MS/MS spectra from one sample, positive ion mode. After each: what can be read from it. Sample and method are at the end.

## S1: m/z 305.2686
strong (>30%): 85.1019 [C6H13+] 86.1050
medium (5-30%): 81.0707 [C6H9+] 87.1088 89.0604 90.9774 95.0860 [C7H11+] 147.1168 [C11H15+] 161.1333 [C12H17+] 257.2268
What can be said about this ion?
Tentative composition C17H37O4+. A better scan would help confirm this. tR 6.7 min.
Ranked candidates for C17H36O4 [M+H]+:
  2-[2-(2-undecoxyethoxy)ethoxy]ethanol, CCCCCCCCCCCOCCOCCOCCO: 0.10
  CCCCC(CCCC)C(O)COC(C)COC(C)CO: 0.04
  something else: 0.86

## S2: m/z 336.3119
strong (>30%): 85.1019 [C6H13+] 89.0604 151.0969 [C6H15O4+]
medium (5-30%): 107.0709 [C4H11O3+] 133.0859 253.9469 319.2843 [C18H39O4+ loss of NH3]
weak (<5%): 232.0298 305.8439
Identity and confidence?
Likely Triethylene Glycol Monododecyl Ether, CCCCCCCCCCCCOCCOCCOCCO or a close isomer (C18H38O4, [M+NH4]+). Likely class: Organooxygen compounds. tR 6.7 min.
Ranked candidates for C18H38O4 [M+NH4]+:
  Triethylene Glycol Monododecyl Ether, CCCCCCCCCCCCOCCOCCOCCO: 0.72
  2-[2-[2-(10-methylundecoxy)ethoxy]ethoxy]ethanol, CC(C)CCCCCCCCCOCCOCCOCCO: 0.06
  2-[2-[2-(3-methylundecoxy)ethoxy]ethoxy]ethanol, CCCCCCCCC(C)CCOCCOCCOCCO: 0.05
  2-[2-[2-(9-methylundecoxy)ethoxy]ethoxy]ethanol, CCC(C)CCCCCCCCOCCOCCOCCO: 0.04
  2-[2-[2-(5-methylundecoxy)ethoxy]ethoxy]ethanol, CCCCCCC(C)CCCCOCCOCCOCCO: 0.03
  something else: 0.10

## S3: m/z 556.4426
strong (>30%): 85.1019 [C6H13+] 89.0604 [C4H9O2+]
medium (5-30%): 87.0448 [C4H7O2+] 117.0916 [C6H13O2+] 131.1068 [C7H15O2+] 133.0862 [C6H13O3+] 141.1640 [C10H21+] 177.1124 [C8H17O4+] 229.2165 [C14H29O2+] 273.2427 [C16H33O3+]
Best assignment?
Tentatively Octaethylene glycol monododecyl ether, CCCCCCCCCCCCOCCOCCOCCOCCOCCOCCOCCOCCO or a related isomer (C28H58O9, [M+NH4]+). Likely class: Organooxygen compounds. tR 6.7 min.

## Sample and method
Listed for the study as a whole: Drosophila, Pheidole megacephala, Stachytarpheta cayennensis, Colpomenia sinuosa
Acquired on: Q Exactive
Preparation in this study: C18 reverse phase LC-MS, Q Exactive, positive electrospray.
This injection: latitude and longitude as deposited: 21.62 N, 158.01 W; method: C18 reverse phase, positive mode, Q Exactive; extract: methanol (100%); material: seawater dissolved organic matter
Study: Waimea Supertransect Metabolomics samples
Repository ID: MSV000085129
